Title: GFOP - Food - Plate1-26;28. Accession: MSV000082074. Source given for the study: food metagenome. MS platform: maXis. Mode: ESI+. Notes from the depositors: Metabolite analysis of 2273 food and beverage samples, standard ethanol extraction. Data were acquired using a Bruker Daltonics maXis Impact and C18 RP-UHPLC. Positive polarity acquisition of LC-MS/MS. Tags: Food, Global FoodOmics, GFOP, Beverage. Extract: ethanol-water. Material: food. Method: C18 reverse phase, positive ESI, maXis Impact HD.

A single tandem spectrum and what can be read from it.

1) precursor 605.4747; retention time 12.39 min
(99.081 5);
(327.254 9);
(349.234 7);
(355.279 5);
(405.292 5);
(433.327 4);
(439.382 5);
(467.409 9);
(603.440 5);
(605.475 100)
Tentative composition C35H66NaO6+.
Peaks:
605.475 precursor
349.234 C19H34NaO4+
327.254 C19H35O4+
99.081 C6H11O+
